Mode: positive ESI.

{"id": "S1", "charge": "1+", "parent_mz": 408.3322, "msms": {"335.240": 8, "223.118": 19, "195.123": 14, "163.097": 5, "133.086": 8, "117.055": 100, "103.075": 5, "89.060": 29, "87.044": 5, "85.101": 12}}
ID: [M+NH4]+ of C21H42O6; probably methyl 2-[2-[2-(2-dodecoxyethoxy)ethoxy]ethoxy]acetate, CCCCCCCCCCCCOCCOCCOCCOCC(=O)OC or a near isomer. Class: Carboxylic acids and derivatives. Confidence 0.70. Retention time: 11.3 min.
Peak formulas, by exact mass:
- 85.101: C6H13+
- 87.044: C4H7O2+
- 103.075: C5H11O2+
- 117.055: C5H9O3+
- 163.097: C7H15O4+
- 195.123: C8H19O5+
- 223.118: C9H19O6+
Possible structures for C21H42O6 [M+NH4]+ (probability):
- methyl 2-[2-[2-(2-dodecoxyethoxy)ethoxy]ethoxy]acetate, CCCCCCCCCCCCOCCOCCOCCOCC(=O)OC (70%)
- none of these (30%)

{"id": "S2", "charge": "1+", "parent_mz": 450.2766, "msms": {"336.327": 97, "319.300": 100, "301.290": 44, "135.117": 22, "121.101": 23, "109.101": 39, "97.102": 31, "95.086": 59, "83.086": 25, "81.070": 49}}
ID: Small ions: 135.117 C10H15+, 121.101 C9H13+, 109.101 C8H13+, 97.102 C7H13+, 95.086 C7H11+, 83.086 C6H11+, 81.070 C6H9+. Retention time: 11.9 min.

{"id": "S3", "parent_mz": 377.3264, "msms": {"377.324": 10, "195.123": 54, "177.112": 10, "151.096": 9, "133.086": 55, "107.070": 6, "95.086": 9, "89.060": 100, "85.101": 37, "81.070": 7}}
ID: Tentatively 2-[2-[2-(2-tridecoxyethoxy)ethoxy]ethoxy]ethanol, CCCCCCCCCCCCCOCCOCCOCCOCCO or a related isomer (C21H44O5, [M+H]+). Class: Organooxygen compounds. Confidence 0.60. Retention time: 11.0 min.
Peak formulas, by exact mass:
- 81.070: C6H9+
- 85.101: C6H13+
- 95.086: C7H11+
- 107.070: C4H11O3+
- 151.096: C6H15O4+
- 195.123: C8H19O5+
- 377.324: precursor
Possible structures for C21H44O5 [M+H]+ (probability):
- 2-[2-[2-(2-tridecoxyethoxy)ethoxy]ethoxy]ethanol, CCCCCCCCCCCCCOCCOCCOCCOCCO (60%)
- none of these (40%)

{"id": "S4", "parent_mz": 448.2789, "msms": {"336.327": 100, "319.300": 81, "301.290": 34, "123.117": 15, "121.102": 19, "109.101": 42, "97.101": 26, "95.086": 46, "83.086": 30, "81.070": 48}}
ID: Small ions: 123.117 C9H15+, 121.102 C9H13+, 109.101 C8H13+, 97.101 C7H13+, 95.086 C7H11+, 83.086 C6H11+, 81.070 C6H9+. Retention time: 11.9 min.

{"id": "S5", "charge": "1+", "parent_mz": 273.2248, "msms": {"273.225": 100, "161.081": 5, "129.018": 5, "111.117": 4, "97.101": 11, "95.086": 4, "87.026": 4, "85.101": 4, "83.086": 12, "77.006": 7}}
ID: Likely formula C16H32OS ([M+H]+, ion C16H33OS+). Confidence 0.87. Retention time: 10.9 min.
Peak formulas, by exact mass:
- 77.006: C2H5OS+
- 83.086: C6H11+
- 85.101: C6H13+
- 87.026: C4H7S+
- 95.086: C7H11+
- 97.101: C7H13+
- 111.117: C8H15+
- 273.225: precursor

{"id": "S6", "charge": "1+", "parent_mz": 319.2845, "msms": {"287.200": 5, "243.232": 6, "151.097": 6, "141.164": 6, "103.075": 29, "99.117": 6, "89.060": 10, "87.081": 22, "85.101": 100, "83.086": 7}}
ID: Tentatively Triethylene Glycol Monododecyl Ether, CCCCCCCCCCCCOCCOCCOCCO or a related isomer (C18H38O4, [M+H]+). Class: Organooxygen compounds. Confidence 0.55. Retention time: 10.9 min.
Peak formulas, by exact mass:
- 83.086: C6H11+
- 85.101: C6H13+
- 87.081: C5H11O+
- 99.117: C7H15+
- 103.075: C5H11O2+
- 141.164: C10H21+
- 151.097: C6H15O4+
- 243.232: C15H31O2+

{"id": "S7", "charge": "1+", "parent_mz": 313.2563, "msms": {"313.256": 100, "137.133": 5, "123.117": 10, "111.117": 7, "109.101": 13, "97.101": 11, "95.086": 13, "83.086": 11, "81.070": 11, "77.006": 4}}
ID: Tentative composition C19H37OS+. Confidence 0.85. Retention time: 11.2 min.
Peak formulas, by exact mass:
- 77.006: C2H5OS+
- 81.070: C6H9+
- 83.086: C6H11+
- 95.086: C7H11+
- 97.101: C7H13+
- 109.101: C8H13+
- 111.117: C8H15+
- 123.117: C9H15+
- 137.133: C10H17+
- 313.256: precursor

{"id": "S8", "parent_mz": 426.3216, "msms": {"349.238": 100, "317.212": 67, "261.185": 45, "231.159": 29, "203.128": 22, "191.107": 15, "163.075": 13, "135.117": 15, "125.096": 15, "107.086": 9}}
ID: Tentative composition C24H44NO5+. Confidence 0.65. Retention time: 11.1 min.
Peak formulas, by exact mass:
- 107.086: C8H11+
- 125.096: C8H13O+
- 135.117: C10H15+
- 163.075: C10H11O2+
- 191.107: C12H15O2+
- 203.128: C10H19O4+
- 231.159: C12H23O4+
- 349.238: C21H33O4+

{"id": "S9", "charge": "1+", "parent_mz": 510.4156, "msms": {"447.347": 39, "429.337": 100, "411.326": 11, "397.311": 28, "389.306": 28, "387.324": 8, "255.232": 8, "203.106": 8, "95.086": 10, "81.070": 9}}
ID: Likely formula C30H52O5 ([M+NH4]+, ion C30H56NO5+). Confidence 0.89. Retention time: 11.5 min.
Peak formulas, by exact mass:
- 81.070: C6H9+
- 95.086: C7H11+
- 203.106: C13H15O2+
- 255.232: C16H31O2+
- 397.311: C27H41O2+
- 411.326: C28H43O2+
- 429.337: C28H45O3+
- 447.347: C28H47O4+

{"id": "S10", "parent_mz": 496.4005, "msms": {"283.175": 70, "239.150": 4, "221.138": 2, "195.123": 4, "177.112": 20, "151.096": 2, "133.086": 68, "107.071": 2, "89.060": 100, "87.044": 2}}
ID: Tentative composition C29H54NO5+. This ion alone may not settle the call. Confidence 0.72. Retention time: 11.4 min.

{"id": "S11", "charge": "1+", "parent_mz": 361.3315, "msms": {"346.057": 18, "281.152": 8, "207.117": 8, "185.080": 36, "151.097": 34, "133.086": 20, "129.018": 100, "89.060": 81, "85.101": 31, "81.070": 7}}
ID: Ion formula C21H45O4+; adduct and structure open. Class: Organooxygen compounds. Confidence 1.00. Retention time: 11.7 min.
Peak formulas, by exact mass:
- 81.070: C6H9+
- 85.101: C6H13+
- 151.097: C6H15O4+

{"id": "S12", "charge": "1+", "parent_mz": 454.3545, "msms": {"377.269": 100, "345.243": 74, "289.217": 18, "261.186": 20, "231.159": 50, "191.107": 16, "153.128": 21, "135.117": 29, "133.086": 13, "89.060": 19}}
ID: Small ions: 153.128 C10H17O+, 135.117 C10H15+, 133.086 C6H13O3+, 89.060 C4H9O2+. Commonly read as 89.060 (polyethylene glycol unit), though other structures fit. Retention time: 11.4 min.

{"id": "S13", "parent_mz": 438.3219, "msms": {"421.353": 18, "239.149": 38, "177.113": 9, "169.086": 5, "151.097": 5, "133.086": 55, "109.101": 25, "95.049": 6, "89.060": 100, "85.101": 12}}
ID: Likely formula C25H40O5 ([M+NH4]+, ion C25H44NO5+). Confidence 0.85. Retention time: 11.2 min.
Peak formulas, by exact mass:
- 85.101: C6H13+
- 95.049: C6H7O+
- 109.101: C8H13+
- 151.097: C6H15O4+
- 169.086: C9H13O3+

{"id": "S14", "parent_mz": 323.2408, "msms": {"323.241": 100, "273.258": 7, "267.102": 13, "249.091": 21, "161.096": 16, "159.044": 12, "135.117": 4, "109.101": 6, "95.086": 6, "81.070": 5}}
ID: Small ions: 135.117 C10H15+, 109.101 C8H13+, 95.086 C7H11+, 81.070 C6H9+. Retention time: 11.3 min.

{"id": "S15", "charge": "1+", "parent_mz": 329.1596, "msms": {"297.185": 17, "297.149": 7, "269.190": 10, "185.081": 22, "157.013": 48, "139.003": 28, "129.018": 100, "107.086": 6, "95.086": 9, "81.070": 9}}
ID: Likely formula C16H24O7 ([M+H]+, ion C16H25O7+). Confidence 0.71. Retention time: 10.9 min.
Peak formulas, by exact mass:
- 81.070: C6H9+
- 95.086: C7H11+
- 107.086: C8H11+
- 129.018: C5H5O4+
- 157.013: C6H5O5+
- 185.081: C9H13O4+

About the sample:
Source given for the study: environmental samples
MS platform: Q Exactive
Study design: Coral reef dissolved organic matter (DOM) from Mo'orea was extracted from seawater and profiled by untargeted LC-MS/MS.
Setting: coral reef, Mo'orea
Method: Q Exactive LC-MS/MS, PPL extract
Material: seawater DOM (PPL extract)
Project: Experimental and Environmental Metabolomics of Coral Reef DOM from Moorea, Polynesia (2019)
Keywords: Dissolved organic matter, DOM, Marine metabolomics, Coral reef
